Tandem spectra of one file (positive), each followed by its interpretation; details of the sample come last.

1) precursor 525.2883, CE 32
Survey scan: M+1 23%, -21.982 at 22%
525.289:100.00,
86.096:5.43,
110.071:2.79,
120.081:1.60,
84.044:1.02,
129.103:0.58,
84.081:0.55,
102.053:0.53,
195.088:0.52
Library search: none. Formula: undetermined. Low-mass fragments fit 120.081 C8H10N+, 110.071 C5H8N3+, 86.096 C5H12N+, 84.081 C5H10N+. RT 8.1 min.

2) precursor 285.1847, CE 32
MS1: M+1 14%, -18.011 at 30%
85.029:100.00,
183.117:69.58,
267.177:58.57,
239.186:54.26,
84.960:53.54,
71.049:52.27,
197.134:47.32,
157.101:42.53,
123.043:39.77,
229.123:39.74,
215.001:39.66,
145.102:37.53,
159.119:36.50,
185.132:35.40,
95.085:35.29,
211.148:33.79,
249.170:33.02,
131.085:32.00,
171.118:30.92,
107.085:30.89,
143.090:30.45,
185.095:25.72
Best ion formula, uncertain: C19H25O2+. RT 8.1 min.
Annotated peaks: m/z 71.049 C4H7O+ | m/z 85.029 C4H5O2+ | m/z 95.085 C7H11+ | m/z 107.085 C8H11+ | m/z 131.085 C10H11+ | m/z 145.102 C11H13+ | m/z 157.101 C12H13+ | m/z 183.117 C14H15+ | m/z 185.132 C14H17+ | m/z 211.148 C16H19+ (loss of C3H6O2) | m/z 229.123 C15H17O2+ (loss of C4H8)
Possible structures for C19H24O2 [M+H]+ (probability): C=C1CC2(C)C(=O)CCC2C2CCC3=CC(=O)CCC3C12 (14%) | CC1=CC2=CC(=O)CCC2C2CCC3(C)C(=O)CCC3C12 (5%) | CC12CCC3C(=CC=C4CC(=O)CCC43C)C1CCC2=O (4%) | something else (77%)

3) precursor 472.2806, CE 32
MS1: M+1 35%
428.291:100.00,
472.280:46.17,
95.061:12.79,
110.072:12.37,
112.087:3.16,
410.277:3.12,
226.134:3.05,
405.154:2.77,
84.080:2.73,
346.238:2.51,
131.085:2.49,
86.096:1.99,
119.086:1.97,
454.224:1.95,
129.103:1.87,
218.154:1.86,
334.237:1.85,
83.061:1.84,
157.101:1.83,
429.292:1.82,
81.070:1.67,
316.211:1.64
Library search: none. Ranked ion formulas (unconfirmed): C26H38N3O5+ 0.56. The first would be C26H37N3O5 as [M+H]+. If C26H38N3O5+: fragments: 428.291 C25H38N3O3+, 110.072 C5H8N3+, 95.061 C5H7N2+. Precursor loses CO2 to 428.291. RT 8.1 min.

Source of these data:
Organism: Homo sapiens
Acquired on: Thermo Q Exactive HF-X Orbitrap
Material: seminal plasma
Birth outcome: Not-live birth
Clinical group: normal semen quality
Run details: seminal quality: NSQ; chromatography: Reversed phase; Acquity UPLC HSS T3 C18 (100 x 2.1mm, 1.8um)
Study: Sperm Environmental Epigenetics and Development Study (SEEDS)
